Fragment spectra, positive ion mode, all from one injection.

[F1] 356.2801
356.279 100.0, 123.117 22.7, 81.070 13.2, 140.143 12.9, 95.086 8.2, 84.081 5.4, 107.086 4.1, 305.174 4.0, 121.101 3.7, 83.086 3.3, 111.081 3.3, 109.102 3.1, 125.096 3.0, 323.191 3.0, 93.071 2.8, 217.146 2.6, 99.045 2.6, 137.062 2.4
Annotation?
Tentative composition C20H38NO4+. A better scan would help confirm this. Estimated probability 0.89. Retention time: 237 s.

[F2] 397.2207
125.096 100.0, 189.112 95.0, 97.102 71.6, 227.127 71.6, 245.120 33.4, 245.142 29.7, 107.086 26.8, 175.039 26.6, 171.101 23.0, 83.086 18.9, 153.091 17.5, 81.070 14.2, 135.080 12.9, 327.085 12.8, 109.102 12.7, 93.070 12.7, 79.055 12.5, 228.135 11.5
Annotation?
Small ions: 125.096 C8H13O+, 107.086 C8H11+, 97.102 C7H13+, 83.086 C6H11+, 81.070 C6H9+. Retention time: 238 s.

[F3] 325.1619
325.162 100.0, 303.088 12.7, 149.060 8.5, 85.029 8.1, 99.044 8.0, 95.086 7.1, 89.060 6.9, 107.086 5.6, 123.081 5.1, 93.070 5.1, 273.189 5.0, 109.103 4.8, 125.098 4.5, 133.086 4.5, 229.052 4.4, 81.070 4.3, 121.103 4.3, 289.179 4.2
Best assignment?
Tentative composition C15H26NaO6+. Retention time: 238 s.

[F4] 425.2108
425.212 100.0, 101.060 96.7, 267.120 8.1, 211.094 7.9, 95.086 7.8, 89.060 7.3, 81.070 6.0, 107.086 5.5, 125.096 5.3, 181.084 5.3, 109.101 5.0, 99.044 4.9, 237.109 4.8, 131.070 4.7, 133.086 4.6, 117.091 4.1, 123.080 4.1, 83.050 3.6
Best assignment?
Small ions: 107.086 C8H11+, 101.060 C5H9O2+, 95.086 C7H11+, 89.060 C4H9O2+, 81.070 C6H9+. Retention time: 239 s.

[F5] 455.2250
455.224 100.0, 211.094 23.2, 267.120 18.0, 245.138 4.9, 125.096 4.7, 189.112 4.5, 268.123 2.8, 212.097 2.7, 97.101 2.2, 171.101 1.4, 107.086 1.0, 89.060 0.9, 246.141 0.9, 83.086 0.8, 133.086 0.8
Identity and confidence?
Tentative composition C21H36NaO9+. Retention time: 239 s.

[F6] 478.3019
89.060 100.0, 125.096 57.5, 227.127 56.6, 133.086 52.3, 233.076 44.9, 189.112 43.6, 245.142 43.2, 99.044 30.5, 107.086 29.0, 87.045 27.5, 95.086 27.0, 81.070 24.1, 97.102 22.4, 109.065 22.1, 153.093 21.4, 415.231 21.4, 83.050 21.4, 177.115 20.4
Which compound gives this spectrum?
The ion is C23H44NO9+. A better scan would help confirm this. Estimated probability 0.91. Retention time: 239 s.

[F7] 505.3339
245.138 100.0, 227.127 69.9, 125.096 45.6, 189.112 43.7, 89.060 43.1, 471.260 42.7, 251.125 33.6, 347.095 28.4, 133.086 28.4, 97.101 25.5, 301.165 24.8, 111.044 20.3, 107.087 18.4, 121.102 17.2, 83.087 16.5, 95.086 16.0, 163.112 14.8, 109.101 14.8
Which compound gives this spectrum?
Small ions: 125.096 C8H13O+, 121.102 C9H13+, 111.044 C6H7O2+, 97.101 C7H13+, 89.060 C4H9O2+. Often a marker: 89.060 (polyethylene glycol unit); isomers are possible. Retention time: 240 s.

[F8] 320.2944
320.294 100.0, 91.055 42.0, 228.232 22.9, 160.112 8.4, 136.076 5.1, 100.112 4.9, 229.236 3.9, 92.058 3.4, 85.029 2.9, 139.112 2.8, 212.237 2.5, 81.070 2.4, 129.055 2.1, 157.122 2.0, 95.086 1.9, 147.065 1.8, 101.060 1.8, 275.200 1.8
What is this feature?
C21H38NO+; most likely C21H38NO as [M]+. No structure assigned. A better scan would help confirm this. Estimated probability 0.79. Retention time: 240 s.
Possible structures for C21H38NO [M]+ (probability): benzyl-(2-hydroxydodecyl)-dimethylazanium, CCCCCCCCCCC(O)C[N+](C)(C)Cc1ccccc1 12%; something else 88%

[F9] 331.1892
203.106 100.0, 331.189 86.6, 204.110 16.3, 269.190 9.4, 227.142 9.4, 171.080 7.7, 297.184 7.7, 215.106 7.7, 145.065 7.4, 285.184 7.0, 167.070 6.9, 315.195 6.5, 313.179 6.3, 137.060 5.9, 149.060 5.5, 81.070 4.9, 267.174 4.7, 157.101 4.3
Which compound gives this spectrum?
[M+H]+ of C20H26O4; best candidate, uncertain: 15-Hydroxy-7-oxodehydroabietic acid, CC(C)(O)c1ccc2c(c1)C(=O)CC1C(C)(C(=O)O)CCCC21C. Estimated probability 0.60. Retention time: 241 s.
Possible structures for C20H26O4 [M+H]+ (probability): 15-Hydroxy-7-oxodehydroabietic acid, CC(C)(O)c1ccc2c(c1)C(=O)CC1C(C)(C(=O)O)CCCC21C 60%; something else 40%

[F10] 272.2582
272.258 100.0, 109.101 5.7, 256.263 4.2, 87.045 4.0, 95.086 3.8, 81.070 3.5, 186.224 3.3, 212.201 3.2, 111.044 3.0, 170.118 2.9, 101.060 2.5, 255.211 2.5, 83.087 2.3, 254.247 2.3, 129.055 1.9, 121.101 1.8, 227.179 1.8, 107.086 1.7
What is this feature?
Precursor loses H2O to 254.247. The ion is C16H34NO2+. Retention time: 241 s.

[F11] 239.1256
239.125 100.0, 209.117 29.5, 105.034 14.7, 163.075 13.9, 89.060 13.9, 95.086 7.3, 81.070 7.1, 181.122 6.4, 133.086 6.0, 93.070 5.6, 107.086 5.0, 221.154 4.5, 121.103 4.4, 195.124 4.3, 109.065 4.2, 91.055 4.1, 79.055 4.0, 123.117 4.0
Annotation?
The ion is C11H20NaO4+. This ion alone may not settle the call. Retention time: 241 s.

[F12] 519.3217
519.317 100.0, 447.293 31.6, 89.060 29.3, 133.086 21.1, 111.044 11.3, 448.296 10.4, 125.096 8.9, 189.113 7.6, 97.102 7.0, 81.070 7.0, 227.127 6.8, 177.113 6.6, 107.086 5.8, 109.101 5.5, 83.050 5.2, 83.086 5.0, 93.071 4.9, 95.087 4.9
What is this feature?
Small ions: 125.096 C8H13O+, 111.044 C6H7O2+, 97.102 C7H13+, 89.060 C4H9O2+, 81.070 C6H9+. Often a marker: 89.060 (polyethylene glycol unit); isomers are possible. Retention time: 241 s.

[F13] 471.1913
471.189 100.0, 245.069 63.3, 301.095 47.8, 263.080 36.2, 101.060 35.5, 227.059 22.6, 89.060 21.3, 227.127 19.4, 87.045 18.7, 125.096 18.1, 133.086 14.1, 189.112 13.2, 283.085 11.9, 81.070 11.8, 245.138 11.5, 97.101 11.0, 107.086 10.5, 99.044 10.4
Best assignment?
Small ions: 125.096 C8H13O+, 101.060 C5H9O2+, 89.060 C4H9O2+, 87.045 C4H7O2+, 81.070 C6H9+. Often a marker: 89.060 (polyethylene glycol unit); isomers are possible. Retention time: 242 s.

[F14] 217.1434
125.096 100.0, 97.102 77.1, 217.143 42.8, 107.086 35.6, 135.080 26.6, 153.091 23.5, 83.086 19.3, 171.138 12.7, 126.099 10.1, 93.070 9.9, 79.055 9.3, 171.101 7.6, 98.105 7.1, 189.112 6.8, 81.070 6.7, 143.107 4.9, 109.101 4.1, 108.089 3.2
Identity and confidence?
Precursor loses CH2O2 to 171.138. [M+H]+ of C11H20O4; best candidate, uncertain: azelaic acid monoethyl ester, CCOC(=O)CCCCCCCC(=O)O. Estimated probability 0.55. Retention time: 242 s.
Possible structures for C11H20O4 [M+H]+ (probability): azelaic acid monoethyl ester, CCOC(=O)CCCCCCCC(=O)O 55%; Undecanedioic acid, O=C(O)CCCCCCCCCC(=O)O 3%; something else 42%

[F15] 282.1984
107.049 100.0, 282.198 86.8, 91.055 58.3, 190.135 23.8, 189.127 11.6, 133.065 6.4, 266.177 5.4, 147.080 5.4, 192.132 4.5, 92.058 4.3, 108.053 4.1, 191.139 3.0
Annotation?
Small ions: 91.055 C7H7+. Often a marker: 91.055 (benzyl or tropylium); isomers are possible. Retention time: 243 s.

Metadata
Listed for the study as a whole: Homo sapiens, environmental samples
Mass spectrometer: Orbitrap (Q-Exactive)
Study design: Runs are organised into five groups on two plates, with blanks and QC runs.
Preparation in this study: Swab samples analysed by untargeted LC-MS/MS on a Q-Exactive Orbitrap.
Sample: material: swab
